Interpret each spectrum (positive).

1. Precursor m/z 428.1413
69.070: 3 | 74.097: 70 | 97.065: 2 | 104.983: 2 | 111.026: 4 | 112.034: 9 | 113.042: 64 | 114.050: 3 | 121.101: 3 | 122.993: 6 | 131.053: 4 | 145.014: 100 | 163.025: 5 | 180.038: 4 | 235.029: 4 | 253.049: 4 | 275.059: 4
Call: Small ions: 74.097 C4H12N+. Ranked ion formulas (unconfirmed): C16H30NO8S2+ (score 0.36, explains 88%). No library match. Retention 467 s.

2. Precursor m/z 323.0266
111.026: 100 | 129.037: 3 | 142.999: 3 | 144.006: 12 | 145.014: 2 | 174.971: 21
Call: Ranked ion formulas (unconfirmed): C12H11N4O3S2+ (score 0.18, explains 83%). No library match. Retention 468 s.

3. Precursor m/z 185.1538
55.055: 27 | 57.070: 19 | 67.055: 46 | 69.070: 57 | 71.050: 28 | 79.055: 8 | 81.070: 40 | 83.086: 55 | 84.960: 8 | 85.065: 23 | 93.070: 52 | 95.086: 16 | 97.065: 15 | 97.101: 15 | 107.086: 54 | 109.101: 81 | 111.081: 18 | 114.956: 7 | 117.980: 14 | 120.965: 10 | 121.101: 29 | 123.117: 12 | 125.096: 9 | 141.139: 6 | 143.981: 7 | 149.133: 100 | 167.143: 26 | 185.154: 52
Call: Likely delta-Undecalactone, CCCCCCC1CCCC(=O)O1 or a close isomer (C11H20O2, [M+H]+). Confidence 0.78. Retention 469 s.
Possible structures (probability): 31% delta-Undecalactone, CCCCCCC1CCCC(=O)O1 as [M+H]+; 6% 11-hydroxyundecanoic acid, O=C(O)CCCCCCCCCCO as [M+H-H2O]+; 4% CCCCCCC1(C)CCC(=O)O1 as [M+H]+; 59% not listed
Peaks: m/z 55.055 C4H7+; m/z 57.070 C4H9+; m/z 67.055 C5H7+; m/z 69.070 C5H9+; m/z 71.050 C4H7O+; m/z 79.055 C6H7+; m/z 81.070 C6H9+; m/z 83.086 C6H11+; m/z 85.065 C5H9O+; m/z 93.070 C7H9+; m/z 95.086 C7H11+; m/z 97.065 C6H9O+; m/z 97.101 C7H13+; m/z 107.086 C8H11+; m/z 109.101 C8H13+; m/z 111.081 C7H11O+; m/z 121.101 C9H13+; m/z 123.117 C9H15+; m/z 125.096 C8H13O+; m/z 149.133 C11H17+; m/z 167.143 C11H19O+; m/z 185.154 C11H21O2+ (precursor)

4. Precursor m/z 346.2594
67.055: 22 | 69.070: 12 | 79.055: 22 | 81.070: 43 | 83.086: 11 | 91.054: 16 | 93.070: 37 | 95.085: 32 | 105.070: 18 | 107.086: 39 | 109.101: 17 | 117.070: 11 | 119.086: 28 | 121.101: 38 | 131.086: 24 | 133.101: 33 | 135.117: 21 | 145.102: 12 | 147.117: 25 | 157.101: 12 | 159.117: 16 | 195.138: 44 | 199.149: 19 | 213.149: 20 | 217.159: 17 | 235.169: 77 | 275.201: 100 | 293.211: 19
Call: Tentatively the lipid FA 18:2;O3 (C18H32O5, [M+NH4]+). Confidence 0.52. Retention 473 s.
Peaks: m/z 67.055 C5H7+; m/z 69.070 C5H9+; m/z 79.055 C6H7+; m/z 81.070 C6H9+; m/z 83.086 C6H11+; m/z 91.054 C7H7+; m/z 93.070 C7H9+; m/z 95.085 C7H11+; m/z 105.070 C8H9+; m/z 107.086 C8H11+; m/z 109.101 C8H13+; m/z 117.070 C9H9+; m/z 119.086 C9H11+; m/z 121.101 C9H13+; m/z 131.086 C10H11+; m/z 133.101 C10H13+; m/z 135.117 C10H15+; m/z 145.102 C11H13+; m/z 147.117 C11H15+; m/z 157.101 C12H13+; m/z 159.117 C12H15+; m/z 199.149 C15H19+; m/z 213.149 C12H21O3+; m/z 217.159 C15H21O+; m/z 235.169 C15H23O2+; m/z 275.201 C18H27O2+; m/z 293.211 C18H29O3+

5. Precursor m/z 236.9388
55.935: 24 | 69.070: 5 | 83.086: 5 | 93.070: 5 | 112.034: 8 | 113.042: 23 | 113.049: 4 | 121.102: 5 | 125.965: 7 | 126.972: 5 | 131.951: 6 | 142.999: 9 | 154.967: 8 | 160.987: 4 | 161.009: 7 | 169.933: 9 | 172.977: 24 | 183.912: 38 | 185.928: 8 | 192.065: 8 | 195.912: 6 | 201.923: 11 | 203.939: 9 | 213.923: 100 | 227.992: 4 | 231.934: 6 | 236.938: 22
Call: Reads as inorganic or metal-containing ion. Confidence 0.80. Retention 474 s.

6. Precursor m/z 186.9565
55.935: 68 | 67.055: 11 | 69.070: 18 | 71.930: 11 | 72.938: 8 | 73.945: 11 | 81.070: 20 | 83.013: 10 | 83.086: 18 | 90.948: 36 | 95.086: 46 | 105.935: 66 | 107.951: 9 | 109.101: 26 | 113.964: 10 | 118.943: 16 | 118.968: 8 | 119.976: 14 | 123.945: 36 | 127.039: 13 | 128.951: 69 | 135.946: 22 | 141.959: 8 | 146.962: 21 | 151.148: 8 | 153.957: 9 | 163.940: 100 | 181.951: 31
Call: Reads as inorganic or metal-containing ion. Confidence 0.80. Retention 475 s.

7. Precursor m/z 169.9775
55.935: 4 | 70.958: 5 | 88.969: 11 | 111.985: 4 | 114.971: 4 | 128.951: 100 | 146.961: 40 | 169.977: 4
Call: Reads as inorganic or metal-containing ion. Confidence 0.80. Retention 479 s.

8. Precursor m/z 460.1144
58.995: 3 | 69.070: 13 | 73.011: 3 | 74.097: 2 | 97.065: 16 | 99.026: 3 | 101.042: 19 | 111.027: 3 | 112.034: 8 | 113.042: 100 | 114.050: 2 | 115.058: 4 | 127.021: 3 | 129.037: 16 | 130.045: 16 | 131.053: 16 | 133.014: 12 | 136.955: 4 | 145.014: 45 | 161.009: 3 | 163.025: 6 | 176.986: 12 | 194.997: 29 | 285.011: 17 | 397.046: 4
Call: Small ions: 97.065 C6H9O+, 69.070 C5H9+. No formula scored well. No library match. Retention 480 s.

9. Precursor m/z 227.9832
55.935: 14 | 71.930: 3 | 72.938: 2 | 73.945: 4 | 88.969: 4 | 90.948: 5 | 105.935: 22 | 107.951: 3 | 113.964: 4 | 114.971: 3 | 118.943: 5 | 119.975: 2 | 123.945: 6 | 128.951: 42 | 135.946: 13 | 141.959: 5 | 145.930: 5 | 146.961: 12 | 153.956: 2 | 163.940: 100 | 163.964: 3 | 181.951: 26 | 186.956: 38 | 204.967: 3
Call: Reads as inorganic or metal-containing ion. Confidence 0.80. Retention 481 s.

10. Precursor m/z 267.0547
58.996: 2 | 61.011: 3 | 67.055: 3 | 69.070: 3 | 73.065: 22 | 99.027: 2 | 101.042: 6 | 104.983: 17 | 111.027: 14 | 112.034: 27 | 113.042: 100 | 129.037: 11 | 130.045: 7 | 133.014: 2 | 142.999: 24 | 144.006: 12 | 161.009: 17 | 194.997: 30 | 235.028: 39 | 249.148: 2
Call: Precursor loses CH4O to 235.028. Small ions: 73.065 C4H9O+. No formula scored well. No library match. Retention 483 s.

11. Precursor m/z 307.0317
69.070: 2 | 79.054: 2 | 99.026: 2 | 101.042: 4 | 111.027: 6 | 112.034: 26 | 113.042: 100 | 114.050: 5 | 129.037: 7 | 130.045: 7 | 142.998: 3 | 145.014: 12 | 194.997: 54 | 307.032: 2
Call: Ranked ion formulas (unconfirmed): C12H11N4O2S2+ (score 0.43, explains 100%). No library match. Retention 484 s.

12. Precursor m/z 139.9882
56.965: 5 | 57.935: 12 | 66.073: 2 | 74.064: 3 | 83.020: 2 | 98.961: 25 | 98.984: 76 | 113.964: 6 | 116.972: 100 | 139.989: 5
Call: Reads as inorganic or metal-containing ion. Confidence 0.80. Retention 484 s.

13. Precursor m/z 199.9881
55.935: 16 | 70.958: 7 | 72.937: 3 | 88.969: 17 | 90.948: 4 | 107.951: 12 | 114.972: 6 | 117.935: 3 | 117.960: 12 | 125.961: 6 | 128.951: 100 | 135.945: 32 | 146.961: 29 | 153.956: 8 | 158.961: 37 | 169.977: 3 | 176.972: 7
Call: Reads as inorganic or metal-containing ion. Confidence 0.80. Retention 484 s.

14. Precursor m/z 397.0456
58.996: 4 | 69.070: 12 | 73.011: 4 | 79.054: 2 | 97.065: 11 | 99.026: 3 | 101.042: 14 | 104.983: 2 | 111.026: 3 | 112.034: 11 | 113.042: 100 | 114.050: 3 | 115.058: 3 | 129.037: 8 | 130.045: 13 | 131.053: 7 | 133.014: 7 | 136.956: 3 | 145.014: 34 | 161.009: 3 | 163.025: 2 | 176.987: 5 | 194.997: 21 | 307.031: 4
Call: Ranked ion formulas (unconfirmed): C14H13N4O8S+ (score 0.59, explains 100%). Top candidate: [M+H]+ of C14H12N4O8S. Under C14H13N4O8S+: main product ions: 129.037 C6H9OS+, 113.042 C6H9S+, 97.065 C6H9O+. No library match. Retention 488 s.

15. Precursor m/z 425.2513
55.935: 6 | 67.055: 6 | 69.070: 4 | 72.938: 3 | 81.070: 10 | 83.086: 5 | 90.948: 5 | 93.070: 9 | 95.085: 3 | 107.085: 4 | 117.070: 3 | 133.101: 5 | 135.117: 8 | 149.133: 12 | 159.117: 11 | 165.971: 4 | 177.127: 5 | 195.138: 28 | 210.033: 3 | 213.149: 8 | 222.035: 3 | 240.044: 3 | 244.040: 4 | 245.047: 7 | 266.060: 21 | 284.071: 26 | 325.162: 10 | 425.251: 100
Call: Small ions: 159.117 C12H15+, 149.133 C11H17+, 135.117 C10H15+, 133.101 C10H13+, 117.070 C9H9+, 107.085 C8H11+, 95.085 C7H11+, 93.070 C7H9+, 83.086 C6H11+, 81.070 C6H9+, 69.070 C5H9+, 67.055 C5H7+. No formula scored well. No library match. Retention 490 s.

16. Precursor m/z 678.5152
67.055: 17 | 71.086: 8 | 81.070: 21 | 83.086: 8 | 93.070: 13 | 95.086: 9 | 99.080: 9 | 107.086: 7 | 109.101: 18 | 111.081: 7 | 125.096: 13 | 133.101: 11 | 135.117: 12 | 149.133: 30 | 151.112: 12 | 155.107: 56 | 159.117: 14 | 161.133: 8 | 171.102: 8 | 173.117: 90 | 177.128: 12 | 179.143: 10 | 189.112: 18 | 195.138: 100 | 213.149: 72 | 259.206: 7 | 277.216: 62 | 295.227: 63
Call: C36H72NO10+; most likely C36H68O10 as [M+NH4]+. No structure assigned. Confidence 0.75. Retention 490 s.
Peaks: m/z 67.055 C5H7+; m/z 71.086 C5H11+; m/z 81.070 C6H9+; m/z 83.086 C6H11+; m/z 93.070 C7H9+; m/z 95.086 C7H11+; m/z 99.080 C6H11O+; m/z 107.086 C8H11+; m/z 109.101 C8H13+; m/z 111.081 C7H11O+; m/z 125.096 C8H13O+; m/z 133.101 C10H13+; m/z 135.117 C10H15+; m/z 149.133 C11H17+; m/z 151.112 C10H15O+; m/z 155.107 C9H15O2+; m/z 159.117 C12H15+; m/z 161.133 C12H17+; m/z 171.102 C9H15O3+; m/z 173.117 C9H17O3+; m/z 177.128 C12H17O+; m/z 179.143 C12H19O+; m/z 189.112 C9H17O4+; m/z 195.138 C12H19O2+; m/z 213.149 C12H21O3+; m/z 259.206 C18H27O+; m/z 277.216 C18H29O2+; m/z 295.227 C18H31O3+

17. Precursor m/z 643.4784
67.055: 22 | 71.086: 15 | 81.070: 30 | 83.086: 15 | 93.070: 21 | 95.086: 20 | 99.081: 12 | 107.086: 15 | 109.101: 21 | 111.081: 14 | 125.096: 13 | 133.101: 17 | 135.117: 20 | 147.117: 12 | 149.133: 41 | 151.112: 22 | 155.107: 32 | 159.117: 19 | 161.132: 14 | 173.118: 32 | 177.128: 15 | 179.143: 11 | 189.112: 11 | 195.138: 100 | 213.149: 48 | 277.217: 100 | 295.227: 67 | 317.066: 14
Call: Ion formula probably C36H67O9+. This ion alone may not settle the call. Confidence 0.88. Retention 491 s.
Peaks: m/z 67.055 C5H7+; m/z 71.086 C5H11+; m/z 81.070 C6H9+; m/z 83.086 C6H11+; m/z 93.070 C7H9+; m/z 95.086 C7H11+; m/z 99.081 C6H11O+; m/z 107.086 C8H11+; m/z 109.101 C8H13+; m/z 111.081 C7H11O+; m/z 125.096 C8H13O+; m/z 133.101 C10H13+; m/z 135.117 C10H15+; m/z 147.117 C11H15+; m/z 149.133 C11H17+; m/z 151.112 C10H15O+; m/z 155.107 C9H15O2+; m/z 159.117 C12H15+; m/z 161.132 C12H17+; m/z 173.118 C9H17O3+; m/z 177.128 C12H17O+; m/z 179.143 C12H19O+; m/z 189.112 C9H17O4+; m/z 195.138 C12H19O2+; m/z 213.149 C12H21O3+; m/z 277.217 C18H29O2+; m/z 295.227 C18H31O3+

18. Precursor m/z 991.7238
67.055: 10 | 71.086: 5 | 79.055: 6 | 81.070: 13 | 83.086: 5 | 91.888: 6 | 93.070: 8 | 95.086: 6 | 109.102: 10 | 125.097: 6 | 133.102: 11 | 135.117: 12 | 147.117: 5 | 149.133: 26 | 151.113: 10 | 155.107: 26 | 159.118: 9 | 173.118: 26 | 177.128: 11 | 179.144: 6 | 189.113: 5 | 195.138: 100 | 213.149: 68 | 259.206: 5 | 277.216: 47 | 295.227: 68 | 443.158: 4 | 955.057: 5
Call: Small ions: 173.118 C9H17O3+, 159.118 C12H15+, 155.107 C9H15O2+, 149.133 C11H17+, 135.117 C10H15+, 125.097 C8H13O+, 109.102 C8H13+, 95.086 C7H11+, 93.070 C7H9+, 83.086 C6H11+, 81.070 C6H9+. No formula scored well. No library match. Retention 491 s.

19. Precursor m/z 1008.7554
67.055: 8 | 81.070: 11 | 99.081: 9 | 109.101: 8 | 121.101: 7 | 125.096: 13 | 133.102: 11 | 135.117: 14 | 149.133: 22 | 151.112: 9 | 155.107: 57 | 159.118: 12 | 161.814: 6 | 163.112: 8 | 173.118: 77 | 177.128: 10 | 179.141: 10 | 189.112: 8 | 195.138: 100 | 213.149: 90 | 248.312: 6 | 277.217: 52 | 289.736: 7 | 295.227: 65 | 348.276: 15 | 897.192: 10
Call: Small ions: 173.118 C9H17O3+, 163.112 C11H15O+, 159.118 C12H15+, 155.107 C9H15O2+, 151.112 C10H15O+, 149.133 C11H17+, 135.117 C10H15+, 133.102 C10H13+, 125.096 C8H13O+, 121.101 C9H13+, 109.101 C8H13+, 99.081 C6H11O+, 81.070 C6H9+, 67.055 C5H7+. No formula scored well. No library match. Retention 491 s.

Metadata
Mass spectrometer: Q Exactive
Extract: methanol-water 1:1
Method: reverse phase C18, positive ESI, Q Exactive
Material: Onions
Title: Burger ingredients common human diet
Tags: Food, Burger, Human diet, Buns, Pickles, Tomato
